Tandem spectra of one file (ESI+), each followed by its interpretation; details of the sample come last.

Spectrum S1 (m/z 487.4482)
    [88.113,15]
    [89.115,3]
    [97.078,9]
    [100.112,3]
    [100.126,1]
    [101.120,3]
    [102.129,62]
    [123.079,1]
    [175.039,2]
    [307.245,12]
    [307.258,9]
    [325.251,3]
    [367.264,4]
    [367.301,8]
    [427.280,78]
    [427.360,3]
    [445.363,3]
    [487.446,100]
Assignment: Small ions: 102.129 C6H16N+, 88.113 C5H14N+. No formula scored well. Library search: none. Observed at 3.3 min.

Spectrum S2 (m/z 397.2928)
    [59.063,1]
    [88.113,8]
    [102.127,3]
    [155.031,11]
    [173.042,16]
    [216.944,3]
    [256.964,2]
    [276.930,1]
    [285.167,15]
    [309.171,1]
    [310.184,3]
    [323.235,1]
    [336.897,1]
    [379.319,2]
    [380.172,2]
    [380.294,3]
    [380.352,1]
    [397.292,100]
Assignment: Small ions: 102.127 C6H16N+, 88.113 C5H14N+. No formula scored well. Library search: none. Observed at 3.6 min.

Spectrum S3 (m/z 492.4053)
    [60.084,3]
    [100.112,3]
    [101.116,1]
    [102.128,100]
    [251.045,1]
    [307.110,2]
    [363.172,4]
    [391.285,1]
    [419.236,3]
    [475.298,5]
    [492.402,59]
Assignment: Tentative composition C30H54NO4+. A better scan would help confirm this. Observed at 3.6 min.

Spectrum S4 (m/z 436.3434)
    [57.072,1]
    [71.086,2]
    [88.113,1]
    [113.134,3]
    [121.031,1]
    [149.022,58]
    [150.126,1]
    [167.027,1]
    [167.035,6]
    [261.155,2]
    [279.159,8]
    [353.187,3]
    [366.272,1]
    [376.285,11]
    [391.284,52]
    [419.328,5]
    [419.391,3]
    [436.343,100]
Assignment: Likely formula C26H42O4 ([M+NH4]+, ion C26H46NO4+). Observed at 4.5 min.
Annotated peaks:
436.343 = precursor
391.284 = C24H39O4+ loss of C2H7N
376.285 = C23H38NO3+ loss of C3H8O
279.159 = C16H23O4+
167.035 = C8H7O4+
113.134 = C8H17+
71.086 = C5H11+

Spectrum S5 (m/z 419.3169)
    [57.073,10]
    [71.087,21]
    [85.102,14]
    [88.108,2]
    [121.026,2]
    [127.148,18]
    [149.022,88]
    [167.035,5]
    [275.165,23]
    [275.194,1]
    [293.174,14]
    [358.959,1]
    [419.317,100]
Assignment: Tentative composition C26H43O4+. This ion alone may not settle the call. Observed at 4.8 min.

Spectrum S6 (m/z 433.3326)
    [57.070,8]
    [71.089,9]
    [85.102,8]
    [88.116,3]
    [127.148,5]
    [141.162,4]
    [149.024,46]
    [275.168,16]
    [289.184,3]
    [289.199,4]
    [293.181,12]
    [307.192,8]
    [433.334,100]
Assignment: Ion formula C27H45O4+; adduct and structure open. A better scan would help confirm this. Observed at 5.0 min.
Annotated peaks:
433.334 = precursor
307.192 = C18H27O4+
149.024 = C8H5O3+
127.148 = C9H19+
85.102 = C6H13+
57.070 = C4H9+

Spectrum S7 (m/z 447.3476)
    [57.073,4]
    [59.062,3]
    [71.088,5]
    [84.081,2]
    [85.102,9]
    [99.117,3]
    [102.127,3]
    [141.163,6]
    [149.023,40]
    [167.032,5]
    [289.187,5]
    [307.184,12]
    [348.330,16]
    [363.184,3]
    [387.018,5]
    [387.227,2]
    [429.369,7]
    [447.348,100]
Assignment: Tentatively CC(CC(=O)OCC(C)(C)C)C1CCC2C3C(O)CC4CC(=O)CCC4(C)C3CCC12C or a related isomer (C28H46O4, [M+H]+). Class: Benzene and substituted derivatives. Observed at 5.3 min.
Annotated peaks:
447.348 = precursor
149.023 = C8H5O3+
141.163 = C10H21+
99.117 = C7H15+
85.102 = C6H13+

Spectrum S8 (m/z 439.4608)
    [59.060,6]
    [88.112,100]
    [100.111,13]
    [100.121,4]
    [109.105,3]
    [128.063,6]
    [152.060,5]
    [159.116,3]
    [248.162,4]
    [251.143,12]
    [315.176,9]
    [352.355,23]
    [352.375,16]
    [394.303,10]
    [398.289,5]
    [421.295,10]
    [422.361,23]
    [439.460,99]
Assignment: Tentative composition C28H59N2O+. A better scan would help confirm this. Observed at 5.3 min.
Annotated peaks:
439.460 = precursor
352.355 = C23H46NO+ loss of C5H13N
100.111 = C6H14N+
88.112 = C5H14N+
59.060 = C2H7N2+

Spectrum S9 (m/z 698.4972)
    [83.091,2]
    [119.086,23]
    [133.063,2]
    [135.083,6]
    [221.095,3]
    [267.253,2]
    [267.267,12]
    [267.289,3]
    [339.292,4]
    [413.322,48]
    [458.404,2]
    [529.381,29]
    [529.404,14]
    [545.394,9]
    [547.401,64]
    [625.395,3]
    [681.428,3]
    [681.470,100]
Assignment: Tentative composition C42H68NO7+. Observed at 5.8 min.
Annotated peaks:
681.470 = C42H65O7+ loss of NH3
547.401 = C33H55O6+
267.267 = C18H35O+
119.086 = C9H11+

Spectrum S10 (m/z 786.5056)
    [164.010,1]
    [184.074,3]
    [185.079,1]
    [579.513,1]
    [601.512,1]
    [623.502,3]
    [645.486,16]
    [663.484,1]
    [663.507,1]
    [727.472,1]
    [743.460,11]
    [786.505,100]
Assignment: Tentative composition C43H74NNaO8P+. Observed at 6.1 min.
Annotated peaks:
786.505 = precursor
743.460 = C41H69NaO8P+ loss of C2H5N
645.486 = C41H66NaO4+

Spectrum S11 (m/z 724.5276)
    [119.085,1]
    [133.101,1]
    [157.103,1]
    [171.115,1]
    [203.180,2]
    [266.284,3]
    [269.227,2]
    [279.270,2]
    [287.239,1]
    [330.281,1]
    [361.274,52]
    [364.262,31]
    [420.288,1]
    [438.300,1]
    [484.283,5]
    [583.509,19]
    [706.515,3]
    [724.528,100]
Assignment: A weak lead: PE O-36:5, C41H74NO7P, [M+H]+. Observed at 6.5 min.
Annotated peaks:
724.528 = precursor
706.515 = C41H73NO6P+ loss of H2O
583.509 = C39H67O3+
484.283 = C25H43NO6P+
361.274 = C23H37O3+
279.270 = C19H35O+
266.284 = C18H36N+
203.180 = C15H23+

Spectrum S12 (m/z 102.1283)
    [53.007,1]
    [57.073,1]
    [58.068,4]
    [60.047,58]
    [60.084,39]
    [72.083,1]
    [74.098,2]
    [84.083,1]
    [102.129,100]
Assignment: Tentative composition C6H16N+. Observed at 8.5 min.

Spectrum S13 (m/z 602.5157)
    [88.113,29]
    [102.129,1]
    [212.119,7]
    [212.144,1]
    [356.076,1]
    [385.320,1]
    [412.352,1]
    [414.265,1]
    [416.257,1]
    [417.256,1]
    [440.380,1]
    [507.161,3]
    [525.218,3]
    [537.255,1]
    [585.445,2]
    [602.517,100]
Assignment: Small ions: 88.113 C5H14N+. Tentative formulas, best first: C38H68NO4+ (score 0.30, explains 47%). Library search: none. Observed at 15.0 min.

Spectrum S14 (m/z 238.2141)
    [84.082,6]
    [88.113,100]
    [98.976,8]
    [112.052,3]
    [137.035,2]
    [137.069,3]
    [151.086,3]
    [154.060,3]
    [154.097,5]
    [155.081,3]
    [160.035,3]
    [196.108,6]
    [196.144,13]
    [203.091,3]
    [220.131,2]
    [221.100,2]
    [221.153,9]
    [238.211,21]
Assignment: Small ions: 88.113 C5H14N+. No formula scored well. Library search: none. Observed at 17.7 min.

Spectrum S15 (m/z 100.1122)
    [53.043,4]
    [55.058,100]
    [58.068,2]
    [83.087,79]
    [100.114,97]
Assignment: Ion formula C6H14N+; adduct and structure open. Observed at 17.8 min.

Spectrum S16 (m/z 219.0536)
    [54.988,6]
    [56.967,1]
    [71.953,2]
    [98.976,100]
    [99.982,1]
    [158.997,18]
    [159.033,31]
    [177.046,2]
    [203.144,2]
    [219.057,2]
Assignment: Reads as metal adduct ion. Observed at 18.0 min.

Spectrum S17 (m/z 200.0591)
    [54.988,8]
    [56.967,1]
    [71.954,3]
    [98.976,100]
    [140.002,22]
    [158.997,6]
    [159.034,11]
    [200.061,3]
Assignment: Likely calcium adduct ion: CaC7H14NO3+. Observed at 18.1 min.

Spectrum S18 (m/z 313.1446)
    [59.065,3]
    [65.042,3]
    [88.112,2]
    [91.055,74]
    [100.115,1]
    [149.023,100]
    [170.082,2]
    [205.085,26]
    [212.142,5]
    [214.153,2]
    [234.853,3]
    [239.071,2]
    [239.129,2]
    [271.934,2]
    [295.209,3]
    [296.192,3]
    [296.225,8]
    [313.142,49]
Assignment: Likely Benzyl butyl phthalate, CCCCOC(=O)c1ccccc1C(=O)OCc1ccccc1 or a close isomer (C19H20O4, [M+H]+). Observed at 18.2 min.
Structure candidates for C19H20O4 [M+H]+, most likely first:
Benzyl butyl phthalate, CCCCOC(=O)c1ccccc1C(=O)OCc1ccccc1, p=0.44
not listed, p=0.56
Annotated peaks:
313.142 = precursor
205.085 = C12H13O3+
149.023 = C8H5O3+
91.055 = C7H7+

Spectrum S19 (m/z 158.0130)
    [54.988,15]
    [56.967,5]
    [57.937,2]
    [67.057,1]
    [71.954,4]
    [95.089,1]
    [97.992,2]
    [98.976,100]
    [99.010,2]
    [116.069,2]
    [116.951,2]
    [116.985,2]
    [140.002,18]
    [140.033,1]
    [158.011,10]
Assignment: Reads as inorganic or metal-containing ion. Observed at 18.4 min.

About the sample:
Species: Mus musculus
Study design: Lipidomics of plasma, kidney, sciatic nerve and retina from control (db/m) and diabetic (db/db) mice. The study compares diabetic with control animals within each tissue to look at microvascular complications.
Genotype: db/db
Enos background: +/+
Health: diabetic
Material: retina
Project: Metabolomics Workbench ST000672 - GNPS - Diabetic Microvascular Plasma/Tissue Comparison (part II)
Tags: Metabolomics Workbench, ST000672, MS analysis
MassIVE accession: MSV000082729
